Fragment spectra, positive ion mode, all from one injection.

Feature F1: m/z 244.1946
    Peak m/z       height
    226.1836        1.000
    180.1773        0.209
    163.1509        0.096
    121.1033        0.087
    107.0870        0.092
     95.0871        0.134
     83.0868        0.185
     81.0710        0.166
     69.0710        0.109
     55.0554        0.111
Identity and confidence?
Neutral losses: H2O to 226.1836, CH2O2 + H2O to 180.1773. No confident formula. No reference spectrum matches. Eluted at 5.4 min.

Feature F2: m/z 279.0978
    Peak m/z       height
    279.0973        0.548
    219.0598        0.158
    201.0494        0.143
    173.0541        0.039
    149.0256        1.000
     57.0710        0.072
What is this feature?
Tentative formulas, best first: C13H15N2O5+, score 0.24. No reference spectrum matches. Eluted at 5.1 min.

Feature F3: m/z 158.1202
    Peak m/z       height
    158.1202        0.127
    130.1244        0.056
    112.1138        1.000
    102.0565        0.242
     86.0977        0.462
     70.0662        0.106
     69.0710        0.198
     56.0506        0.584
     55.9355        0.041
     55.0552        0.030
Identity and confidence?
Neutral losses: CH2O2 to 112.1138, C4H8 to 102.0565. No confident formula. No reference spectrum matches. Eluted at 5.8 min.

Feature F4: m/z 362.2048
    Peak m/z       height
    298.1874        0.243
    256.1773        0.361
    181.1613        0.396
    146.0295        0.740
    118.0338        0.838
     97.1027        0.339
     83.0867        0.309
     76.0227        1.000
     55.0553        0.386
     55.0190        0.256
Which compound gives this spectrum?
Neutral losses: CH2O2 + H2O to 298.1874. No confident formula. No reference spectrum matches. Eluted at 6.5 min.

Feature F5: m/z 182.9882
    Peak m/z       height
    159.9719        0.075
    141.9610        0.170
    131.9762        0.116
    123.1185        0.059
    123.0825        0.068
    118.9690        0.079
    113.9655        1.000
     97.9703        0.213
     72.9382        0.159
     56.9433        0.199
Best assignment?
Likely inorganic or metal-containing ion. Confidence 0.80. Eluted at 6.1 min.

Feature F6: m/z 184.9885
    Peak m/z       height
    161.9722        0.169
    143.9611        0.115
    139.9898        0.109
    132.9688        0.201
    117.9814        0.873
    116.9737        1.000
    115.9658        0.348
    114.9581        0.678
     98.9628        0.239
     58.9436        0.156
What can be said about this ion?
Likely inorganic or metal-containing ion. Confidence 0.80. Eluted at 6.2 min.

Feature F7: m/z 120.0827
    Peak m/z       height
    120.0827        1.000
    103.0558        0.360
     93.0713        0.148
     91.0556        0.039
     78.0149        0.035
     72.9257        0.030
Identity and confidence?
Neutral losses: NH3 to 103.0558, HCN to 93.0713. No confident formula. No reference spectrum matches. Eluted at 5.6 min.

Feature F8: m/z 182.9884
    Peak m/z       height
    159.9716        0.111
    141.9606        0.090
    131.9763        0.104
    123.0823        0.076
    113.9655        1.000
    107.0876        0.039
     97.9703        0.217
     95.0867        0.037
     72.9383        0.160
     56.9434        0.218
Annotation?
Likely inorganic or metal-containing ion. Confidence 0.80. Eluted at 4.7 min.

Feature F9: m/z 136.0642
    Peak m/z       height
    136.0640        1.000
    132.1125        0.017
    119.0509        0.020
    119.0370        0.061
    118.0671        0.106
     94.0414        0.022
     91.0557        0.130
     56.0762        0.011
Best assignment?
Neutral losses: NH3 to 119.0370. No confident formula. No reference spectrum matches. Eluted at 6.0 min.

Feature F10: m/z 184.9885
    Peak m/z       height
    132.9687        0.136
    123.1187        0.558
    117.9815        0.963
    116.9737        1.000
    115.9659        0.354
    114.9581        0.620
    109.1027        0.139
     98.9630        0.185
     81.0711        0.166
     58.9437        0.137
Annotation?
Likely inorganic or metal-containing ion. This scan alone may not settle the call. Confidence 0.78. Eluted at 5.6 min.

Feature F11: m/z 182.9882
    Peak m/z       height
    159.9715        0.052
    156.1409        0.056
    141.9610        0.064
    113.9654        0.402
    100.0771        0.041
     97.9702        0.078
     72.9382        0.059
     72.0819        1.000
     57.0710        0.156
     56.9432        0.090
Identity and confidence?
Likely inorganic or metal-containing ion. This scan alone may not settle the call. Confidence 0.78. Eluted at 5.2 min.

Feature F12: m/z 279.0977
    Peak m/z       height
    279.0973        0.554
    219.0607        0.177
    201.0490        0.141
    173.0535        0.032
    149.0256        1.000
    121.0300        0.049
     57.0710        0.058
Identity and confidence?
Tentative composition C13H15N2O5+. This spectrum alone may not be enough to confirm it. Confidence 0.77. Eluted at 5.7 min.

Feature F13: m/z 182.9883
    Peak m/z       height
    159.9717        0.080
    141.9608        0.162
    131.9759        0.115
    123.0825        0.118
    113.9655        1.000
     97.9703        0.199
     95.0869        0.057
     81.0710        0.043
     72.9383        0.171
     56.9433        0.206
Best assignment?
Likely inorganic or metal-containing ion. Confidence 0.80. Eluted at 4.1 min.

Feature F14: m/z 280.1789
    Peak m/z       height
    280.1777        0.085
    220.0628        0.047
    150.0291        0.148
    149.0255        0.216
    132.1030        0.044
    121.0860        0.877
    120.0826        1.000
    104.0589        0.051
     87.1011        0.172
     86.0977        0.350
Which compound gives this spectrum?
No confident formula. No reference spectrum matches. Eluted at 4.0 min.

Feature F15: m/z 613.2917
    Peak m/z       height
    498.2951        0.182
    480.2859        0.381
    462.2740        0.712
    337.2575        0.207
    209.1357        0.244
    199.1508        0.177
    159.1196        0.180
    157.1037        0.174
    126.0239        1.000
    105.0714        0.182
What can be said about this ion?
No confident formula. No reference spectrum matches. Eluted at 4.8 min.

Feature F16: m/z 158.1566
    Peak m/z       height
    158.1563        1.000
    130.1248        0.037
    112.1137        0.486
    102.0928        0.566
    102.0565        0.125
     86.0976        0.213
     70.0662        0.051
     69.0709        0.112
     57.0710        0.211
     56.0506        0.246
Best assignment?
Neutral losses: C2H6O to 112.1137, C4H8 to 102.0928. No confident formula. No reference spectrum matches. Eluted at 5.9 min.

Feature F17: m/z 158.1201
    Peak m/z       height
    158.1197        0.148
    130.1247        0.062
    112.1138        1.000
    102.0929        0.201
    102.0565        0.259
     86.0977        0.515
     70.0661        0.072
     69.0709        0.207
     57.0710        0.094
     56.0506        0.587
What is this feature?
Neutral losses: CH2O2 to 112.1138, C4H8 to 102.0565. No confident formula. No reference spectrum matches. Eluted at 6.3 min.

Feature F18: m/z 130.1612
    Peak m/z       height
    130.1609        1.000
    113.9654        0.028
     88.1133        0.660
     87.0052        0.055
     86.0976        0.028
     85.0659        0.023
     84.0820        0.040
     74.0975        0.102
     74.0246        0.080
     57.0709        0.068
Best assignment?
Neutral losses: C3H6 to 88.1133, C4H8 to 74.0975. No confident formula. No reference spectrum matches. Eluted at 5.6 min.

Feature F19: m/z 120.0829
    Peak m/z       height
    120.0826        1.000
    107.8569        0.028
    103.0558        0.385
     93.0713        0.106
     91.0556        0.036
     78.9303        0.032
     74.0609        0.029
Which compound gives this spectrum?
Neutral losses: NH3 to 103.0558, HCN to 93.0713. No confident formula. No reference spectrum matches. Eluted at 4.1 min.

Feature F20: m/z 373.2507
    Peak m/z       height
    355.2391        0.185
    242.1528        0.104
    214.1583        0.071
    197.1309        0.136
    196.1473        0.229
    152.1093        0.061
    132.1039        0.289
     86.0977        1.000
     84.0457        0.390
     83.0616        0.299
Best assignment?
Neutral losses: H2O to 355.2391. Tentative composition C22H33N2O3+. Eluted at 4.0 min.

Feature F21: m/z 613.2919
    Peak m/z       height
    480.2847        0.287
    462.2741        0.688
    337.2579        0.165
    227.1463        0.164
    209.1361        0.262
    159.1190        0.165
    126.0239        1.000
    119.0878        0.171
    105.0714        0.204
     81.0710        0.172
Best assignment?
No confident formula. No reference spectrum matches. Eluted at 6.3 min.

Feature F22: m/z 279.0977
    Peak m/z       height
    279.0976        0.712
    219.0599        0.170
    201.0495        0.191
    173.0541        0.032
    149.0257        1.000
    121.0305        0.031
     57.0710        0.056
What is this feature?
Neutral losses: C6H6 to 201.0495. Tentative composition C13H15N2O5+. This spectrum alone may not be enough to confirm it. Confidence 0.74. Eluted at 6.5 min.

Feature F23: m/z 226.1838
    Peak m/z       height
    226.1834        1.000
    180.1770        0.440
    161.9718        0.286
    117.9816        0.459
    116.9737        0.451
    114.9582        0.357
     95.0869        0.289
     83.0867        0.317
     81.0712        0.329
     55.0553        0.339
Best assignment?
Neutral losses: CH2O2 to 180.1770. No confident formula. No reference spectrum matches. Eluted at 5.4 min.

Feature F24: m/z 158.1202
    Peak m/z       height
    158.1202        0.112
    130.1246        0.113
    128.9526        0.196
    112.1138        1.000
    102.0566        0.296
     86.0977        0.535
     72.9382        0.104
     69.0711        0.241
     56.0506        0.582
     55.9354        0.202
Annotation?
Neutral losses: CO to 130.1246, CH2O2 to 112.1138, C4H8 to 102.0566. No confident formula. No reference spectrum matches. Eluted at 4.8 min.

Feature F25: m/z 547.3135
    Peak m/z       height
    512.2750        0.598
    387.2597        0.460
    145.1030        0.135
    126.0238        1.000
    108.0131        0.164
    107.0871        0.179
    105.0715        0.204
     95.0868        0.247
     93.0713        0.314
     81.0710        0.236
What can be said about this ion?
Neutral losses: H2O + NH3 to 512.2750. No confident formula. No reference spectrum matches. Eluted at 5.1 min.

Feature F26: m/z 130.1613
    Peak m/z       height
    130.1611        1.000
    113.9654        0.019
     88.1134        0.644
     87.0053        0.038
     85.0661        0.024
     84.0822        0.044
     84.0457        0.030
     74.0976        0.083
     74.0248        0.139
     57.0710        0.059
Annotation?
Neutral losses: C3H6 to 88.1134, C4H8 to 74.0976. No confident formula. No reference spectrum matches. Eluted at 4.2 min.

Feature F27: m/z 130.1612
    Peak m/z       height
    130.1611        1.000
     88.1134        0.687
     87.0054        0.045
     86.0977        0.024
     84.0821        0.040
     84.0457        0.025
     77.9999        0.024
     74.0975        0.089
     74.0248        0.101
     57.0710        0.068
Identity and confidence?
Neutral losses: C3H6 to 88.1134, C4H8 to 74.0975. No confident formula. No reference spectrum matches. Eluted at 5.0 min.

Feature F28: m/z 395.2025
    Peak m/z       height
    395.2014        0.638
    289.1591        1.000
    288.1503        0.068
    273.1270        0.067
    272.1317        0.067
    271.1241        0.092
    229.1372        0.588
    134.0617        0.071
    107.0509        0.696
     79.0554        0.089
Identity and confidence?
Tentative composition C20H31N2O4S+. Confidence 0.73. Eluted at 6.0 min.

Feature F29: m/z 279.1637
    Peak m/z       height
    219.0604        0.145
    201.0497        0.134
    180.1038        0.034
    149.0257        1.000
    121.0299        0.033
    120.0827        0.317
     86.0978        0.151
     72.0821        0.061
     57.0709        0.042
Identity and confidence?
Tentative composition C12H24NO6+. The selected precursor is its M+1 isotope peak. Eluted at 4.2 min.

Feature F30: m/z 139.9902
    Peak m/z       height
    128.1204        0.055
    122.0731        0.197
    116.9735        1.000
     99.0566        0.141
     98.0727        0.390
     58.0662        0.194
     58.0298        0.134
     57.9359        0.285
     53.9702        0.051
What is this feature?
Likely inorganic or metal-containing ion. This scan alone may not settle the call. Confidence 0.78. Eluted at 6.6 min.

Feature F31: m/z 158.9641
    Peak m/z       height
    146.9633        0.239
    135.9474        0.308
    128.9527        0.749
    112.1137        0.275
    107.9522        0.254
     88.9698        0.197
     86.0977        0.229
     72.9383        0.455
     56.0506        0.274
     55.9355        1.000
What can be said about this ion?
Likely inorganic or metal-containing ion. Confidence 0.80. Eluted at 4.0 min.

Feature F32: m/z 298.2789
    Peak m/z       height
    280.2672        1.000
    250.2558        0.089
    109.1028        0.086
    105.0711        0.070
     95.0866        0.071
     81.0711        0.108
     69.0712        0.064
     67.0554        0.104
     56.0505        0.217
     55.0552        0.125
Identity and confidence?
Neutral losses: H2O to 280.2672. No confident formula. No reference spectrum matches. Eluted at 6.3 min.

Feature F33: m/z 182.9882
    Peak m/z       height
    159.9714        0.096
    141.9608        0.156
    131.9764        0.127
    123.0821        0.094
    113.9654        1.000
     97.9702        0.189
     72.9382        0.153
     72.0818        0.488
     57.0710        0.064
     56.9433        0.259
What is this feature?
Likely inorganic or metal-containing ion. This scan alone may not settle the call. Confidence 0.78. Eluted at 5.7 min.

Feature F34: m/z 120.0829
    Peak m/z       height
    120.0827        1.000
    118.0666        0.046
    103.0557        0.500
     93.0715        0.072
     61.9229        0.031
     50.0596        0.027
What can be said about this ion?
Neutral losses: NH3 to 103.0557, HCN to 93.0715. No confident formula. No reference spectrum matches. Eluted at 4.7 min.

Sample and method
Source: Mus musculus
Instrument: Q Exactive
Data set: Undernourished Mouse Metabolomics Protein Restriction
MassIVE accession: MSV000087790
